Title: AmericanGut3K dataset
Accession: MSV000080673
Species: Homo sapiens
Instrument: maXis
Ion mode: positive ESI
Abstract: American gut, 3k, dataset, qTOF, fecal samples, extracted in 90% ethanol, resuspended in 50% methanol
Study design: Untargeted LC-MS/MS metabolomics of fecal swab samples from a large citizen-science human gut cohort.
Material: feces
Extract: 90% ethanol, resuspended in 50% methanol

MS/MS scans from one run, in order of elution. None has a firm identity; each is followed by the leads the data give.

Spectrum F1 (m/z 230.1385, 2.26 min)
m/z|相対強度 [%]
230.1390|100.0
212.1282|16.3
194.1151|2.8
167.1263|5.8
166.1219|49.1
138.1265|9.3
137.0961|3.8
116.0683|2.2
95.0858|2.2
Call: Ion C11H20NO4+, likely [M+H]+ of C11H19NO4; structure open. Class: Carboxylic acids and derivatives. This scan alone may not settle the call. Confidence 0.91.
Fragment ions: 230.1390 precursor; 212.1282 C11H18NO3+; 166.1219 C10H16NO+; 138.1265 C9H16N+; 137.0961 C9H13O+; 95.0858 C7H11+

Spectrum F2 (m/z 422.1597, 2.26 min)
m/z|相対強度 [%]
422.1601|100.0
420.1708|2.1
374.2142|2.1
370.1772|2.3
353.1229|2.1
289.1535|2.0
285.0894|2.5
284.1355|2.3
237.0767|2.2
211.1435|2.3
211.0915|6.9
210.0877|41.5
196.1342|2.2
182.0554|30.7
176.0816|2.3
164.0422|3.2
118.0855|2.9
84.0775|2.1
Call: Tentative composition C19H25ClN5O4+. Confidence 0.58.
Chance of each structure for C19H24ClN5O4 [M+H]+: 20% O=c1n(CCCN2CCN(c3ccc(O)c(Cl)c3)CC2)nc2n1C=CC(O)C2O; 80% not listed
Fragment ions: 422.1601 precursor; 289.1535 C16H21N2O3+; 211.1435 C11H19N2O2+; 182.0554 C7H8N3O3+; 176.0816 C9H10N3O+; 118.0855 C5H12NO2+

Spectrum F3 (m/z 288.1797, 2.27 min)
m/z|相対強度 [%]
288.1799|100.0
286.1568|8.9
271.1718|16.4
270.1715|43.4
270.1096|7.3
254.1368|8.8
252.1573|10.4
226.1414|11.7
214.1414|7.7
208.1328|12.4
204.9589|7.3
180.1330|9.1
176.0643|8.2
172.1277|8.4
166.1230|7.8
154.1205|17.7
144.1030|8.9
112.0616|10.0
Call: Ion C14H26NO5+, likely [M+H]+ of C14H25NO5; structure open.

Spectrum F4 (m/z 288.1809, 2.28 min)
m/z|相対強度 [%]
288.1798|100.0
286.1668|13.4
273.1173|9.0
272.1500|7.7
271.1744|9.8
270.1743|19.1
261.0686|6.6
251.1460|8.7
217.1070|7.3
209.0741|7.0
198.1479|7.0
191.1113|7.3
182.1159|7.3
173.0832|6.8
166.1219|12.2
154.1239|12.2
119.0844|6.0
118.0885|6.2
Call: Tentative composition C14H26NO5+. This scan alone may not settle the call.

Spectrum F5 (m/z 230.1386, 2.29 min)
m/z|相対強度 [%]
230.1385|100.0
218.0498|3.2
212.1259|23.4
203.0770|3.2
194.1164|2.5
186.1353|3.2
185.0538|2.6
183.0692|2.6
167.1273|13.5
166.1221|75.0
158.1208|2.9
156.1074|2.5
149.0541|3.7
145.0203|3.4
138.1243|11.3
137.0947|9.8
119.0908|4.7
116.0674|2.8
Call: Ion C11H20NO4+, likely [M+H]+ of C11H19NO4; structure open. Class: Carboxylic acids and derivatives. This scan alone may not settle the call. Confidence 0.87.
Fragment ions: 230.1385 precursor; 166.1221 C10H16NO+

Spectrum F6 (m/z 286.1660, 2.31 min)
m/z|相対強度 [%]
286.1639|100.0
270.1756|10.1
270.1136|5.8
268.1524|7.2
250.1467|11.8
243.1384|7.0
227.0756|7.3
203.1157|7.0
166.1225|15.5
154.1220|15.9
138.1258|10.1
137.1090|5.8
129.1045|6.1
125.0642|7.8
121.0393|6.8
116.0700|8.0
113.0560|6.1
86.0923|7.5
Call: Tentative composition C14H24NO5+. This scan alone may not settle the call.

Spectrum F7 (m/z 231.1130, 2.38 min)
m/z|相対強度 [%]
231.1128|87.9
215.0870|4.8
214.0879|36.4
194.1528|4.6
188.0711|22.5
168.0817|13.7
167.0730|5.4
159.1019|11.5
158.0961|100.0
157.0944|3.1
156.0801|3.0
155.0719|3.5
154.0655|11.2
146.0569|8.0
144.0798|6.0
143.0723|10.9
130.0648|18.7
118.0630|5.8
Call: [M+H]+ of C13H14N2O2, probably Tetrahydroharman-3-carboxylic acid, CC1NC(C(=O)O)Cc2c1[nH]c1ccccc21. Class: Harmala alkaloids. Confidence 0.72.
Chance of each structure for C13H14N2O2 [M+H]+: 72% Tetrahydroharman-3-carboxylic acid, CC1NC(C(=O)O)Cc2c1[nH]c1ccccc21; 28% not listed
Fragment ions: 231.1128 precursor; 188.0711 C11H10NO2+; 158.0961 C11H12N+; 154.0655 C11H8N+; 144.0798 C10H10N+; 143.0723 C10H9N+•; 130.0648 C9H8N+ indolylmethyl (quinolinium)

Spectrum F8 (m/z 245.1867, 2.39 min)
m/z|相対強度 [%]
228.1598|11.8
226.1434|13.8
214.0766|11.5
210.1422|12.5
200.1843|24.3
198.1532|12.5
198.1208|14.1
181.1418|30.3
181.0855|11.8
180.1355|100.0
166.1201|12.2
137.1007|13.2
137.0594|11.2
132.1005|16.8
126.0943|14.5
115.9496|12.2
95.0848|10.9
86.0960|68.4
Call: Ion formula C12H25N2O3+; adduct and structure open. This scan alone may not settle the call.

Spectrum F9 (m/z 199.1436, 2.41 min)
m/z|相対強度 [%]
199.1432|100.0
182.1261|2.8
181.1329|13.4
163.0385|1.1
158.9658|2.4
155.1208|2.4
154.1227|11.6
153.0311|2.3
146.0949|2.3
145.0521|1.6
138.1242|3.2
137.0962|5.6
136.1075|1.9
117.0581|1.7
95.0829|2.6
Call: Ion C10H19N2O2+, likely [M+H]+ of C10H18N2O2; structure open. Confidence 0.72.
Fragment ions: 199.1432 precursor; 181.1329 C10H17N2O+; 154.1227 C9H16NO+; 137.0962 C9H13O+; 117.0581 C8H7N+•

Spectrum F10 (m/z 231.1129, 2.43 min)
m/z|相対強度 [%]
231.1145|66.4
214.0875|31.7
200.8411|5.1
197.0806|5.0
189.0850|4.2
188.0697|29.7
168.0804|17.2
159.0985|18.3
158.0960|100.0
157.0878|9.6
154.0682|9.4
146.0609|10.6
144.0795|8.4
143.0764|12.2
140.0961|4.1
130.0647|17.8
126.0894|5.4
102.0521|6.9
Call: By mass alone: 158.0960 C11H12N+, 130.0647 C9H8N+. Often a marker: 130.0647 (indole methylene); isomers are possible.

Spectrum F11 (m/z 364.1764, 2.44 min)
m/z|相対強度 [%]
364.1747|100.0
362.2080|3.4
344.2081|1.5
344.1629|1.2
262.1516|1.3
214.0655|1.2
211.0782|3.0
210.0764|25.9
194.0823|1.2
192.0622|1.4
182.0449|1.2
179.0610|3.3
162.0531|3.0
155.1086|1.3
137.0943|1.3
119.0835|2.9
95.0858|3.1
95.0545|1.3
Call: Tentative composition C19H26NO6+. This scan alone may not settle the call. Confidence 0.57.
Fragment ions: 364.1747 precursor; 210.0764 C10H12NO4+; 182.0449 C8H8NO4+; 95.0858 C7H11+

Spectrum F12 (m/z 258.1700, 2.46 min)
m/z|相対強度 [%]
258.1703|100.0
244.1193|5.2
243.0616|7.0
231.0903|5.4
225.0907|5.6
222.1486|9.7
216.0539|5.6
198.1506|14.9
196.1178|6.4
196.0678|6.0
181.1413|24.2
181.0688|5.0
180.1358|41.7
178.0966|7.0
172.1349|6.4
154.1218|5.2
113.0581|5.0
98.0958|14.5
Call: Tentative composition C13H24NO4+. This scan alone may not settle the call.

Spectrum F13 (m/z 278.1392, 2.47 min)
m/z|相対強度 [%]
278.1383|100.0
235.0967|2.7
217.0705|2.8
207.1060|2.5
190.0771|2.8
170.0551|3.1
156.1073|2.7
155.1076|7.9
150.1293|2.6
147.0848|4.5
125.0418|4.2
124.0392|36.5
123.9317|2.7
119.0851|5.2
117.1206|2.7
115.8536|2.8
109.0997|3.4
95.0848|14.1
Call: Ion C15H20NO4+, likely [M+H]+ of C15H19NO4; structure open. Confidence 0.83.
Fragment ions: 278.1383 precursor; 235.0967 C13H15O4+; 124.0392 C6H6NO2+; 119.0851 C9H11+; 95.0848 C7H11+

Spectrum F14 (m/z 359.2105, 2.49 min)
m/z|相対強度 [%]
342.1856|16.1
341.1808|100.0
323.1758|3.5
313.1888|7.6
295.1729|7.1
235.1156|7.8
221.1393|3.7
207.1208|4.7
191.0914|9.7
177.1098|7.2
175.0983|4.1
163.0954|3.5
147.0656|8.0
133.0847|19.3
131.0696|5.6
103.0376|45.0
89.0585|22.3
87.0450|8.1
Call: Likely magnesium adduct ion: MgC17H35O4S+. Confidence 0.81.

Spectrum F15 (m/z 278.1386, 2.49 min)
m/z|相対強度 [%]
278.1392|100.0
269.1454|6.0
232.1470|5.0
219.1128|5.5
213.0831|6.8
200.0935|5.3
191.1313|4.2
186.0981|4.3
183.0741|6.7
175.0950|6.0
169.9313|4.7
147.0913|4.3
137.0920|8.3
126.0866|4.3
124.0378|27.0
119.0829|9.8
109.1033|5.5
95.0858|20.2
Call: Tentative composition C15H20NO4+. This scan alone may not settle the call.

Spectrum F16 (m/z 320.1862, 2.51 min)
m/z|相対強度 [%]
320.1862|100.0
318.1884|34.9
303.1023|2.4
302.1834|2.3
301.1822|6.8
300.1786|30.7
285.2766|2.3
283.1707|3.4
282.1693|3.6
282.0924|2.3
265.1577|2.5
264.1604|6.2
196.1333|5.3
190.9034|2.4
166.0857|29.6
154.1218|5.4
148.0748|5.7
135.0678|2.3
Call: Losses from the precursor: HF to 300.1786.

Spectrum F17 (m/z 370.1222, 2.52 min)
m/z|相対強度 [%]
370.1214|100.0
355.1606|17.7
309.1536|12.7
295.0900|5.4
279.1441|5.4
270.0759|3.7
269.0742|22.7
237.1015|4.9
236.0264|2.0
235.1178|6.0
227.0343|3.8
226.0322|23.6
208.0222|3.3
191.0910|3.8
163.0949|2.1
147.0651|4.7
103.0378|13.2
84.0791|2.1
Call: Losses from the precursor: C2H5NO2 to 295.0900. By mass alone: 103.0378 C4H7O3+.

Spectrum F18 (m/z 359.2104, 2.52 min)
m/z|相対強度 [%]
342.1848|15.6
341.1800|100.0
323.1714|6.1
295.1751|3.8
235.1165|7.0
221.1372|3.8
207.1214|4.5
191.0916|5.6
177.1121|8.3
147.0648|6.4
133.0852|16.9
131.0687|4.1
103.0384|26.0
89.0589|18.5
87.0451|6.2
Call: Likely magnesium adduct ion: MgC17H35O4S+. Confidence 0.81.

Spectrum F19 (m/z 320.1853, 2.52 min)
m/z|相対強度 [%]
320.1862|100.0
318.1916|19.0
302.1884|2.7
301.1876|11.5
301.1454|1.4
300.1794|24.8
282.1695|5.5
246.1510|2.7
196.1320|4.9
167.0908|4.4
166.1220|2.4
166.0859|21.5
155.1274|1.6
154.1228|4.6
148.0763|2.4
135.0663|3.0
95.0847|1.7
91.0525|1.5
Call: Losses from the precursor: HF to 300.1794. By mass alone: 154.1228 C9H16NO+, 95.0847 C7H11+.

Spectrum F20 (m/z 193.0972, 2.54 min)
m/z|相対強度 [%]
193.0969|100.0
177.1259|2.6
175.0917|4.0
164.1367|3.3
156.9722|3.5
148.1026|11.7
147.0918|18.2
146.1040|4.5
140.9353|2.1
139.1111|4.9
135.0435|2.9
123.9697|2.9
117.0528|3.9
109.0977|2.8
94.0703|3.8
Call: Ion C10H13N2O2+, likely [M+H]+ of C10H12N2O2; structure open.

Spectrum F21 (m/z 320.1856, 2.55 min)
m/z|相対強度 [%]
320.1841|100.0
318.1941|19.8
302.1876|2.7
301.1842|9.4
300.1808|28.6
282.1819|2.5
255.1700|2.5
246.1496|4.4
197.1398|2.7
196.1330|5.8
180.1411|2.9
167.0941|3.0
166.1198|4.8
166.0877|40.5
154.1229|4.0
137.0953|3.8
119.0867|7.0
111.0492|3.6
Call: Tentative composition C18H26NO4+. The call may need more than this one scan.

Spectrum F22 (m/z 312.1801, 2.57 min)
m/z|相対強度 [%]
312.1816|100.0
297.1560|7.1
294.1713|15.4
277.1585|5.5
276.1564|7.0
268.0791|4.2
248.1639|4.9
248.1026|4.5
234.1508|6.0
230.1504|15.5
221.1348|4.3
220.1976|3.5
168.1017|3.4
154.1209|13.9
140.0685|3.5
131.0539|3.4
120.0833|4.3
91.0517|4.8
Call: Tentative composition C16H26NO5+. This scan alone may not settle the call.

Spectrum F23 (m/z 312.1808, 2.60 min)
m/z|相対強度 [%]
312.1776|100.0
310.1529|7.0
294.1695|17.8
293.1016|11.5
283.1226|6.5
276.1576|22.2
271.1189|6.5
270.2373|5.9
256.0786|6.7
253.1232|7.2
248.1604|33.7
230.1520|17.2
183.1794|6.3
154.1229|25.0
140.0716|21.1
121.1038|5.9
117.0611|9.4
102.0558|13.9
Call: Tentative composition C16H26NO5+.

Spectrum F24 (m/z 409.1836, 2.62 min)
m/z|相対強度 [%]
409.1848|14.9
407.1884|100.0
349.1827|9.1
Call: Tentative composition C16H34KO9+. Another ion of the same compound would help confirm this. Much of the strong signal is not assigned to this ion.

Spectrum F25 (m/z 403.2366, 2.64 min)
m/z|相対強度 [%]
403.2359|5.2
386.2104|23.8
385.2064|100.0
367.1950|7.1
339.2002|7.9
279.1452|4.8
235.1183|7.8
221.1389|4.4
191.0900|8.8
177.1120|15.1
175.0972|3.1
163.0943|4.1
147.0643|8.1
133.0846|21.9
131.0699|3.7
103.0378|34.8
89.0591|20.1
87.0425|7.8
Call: Likely magnesium adduct ion: MgC14H36N4O6Na+. Confidence 0.73.
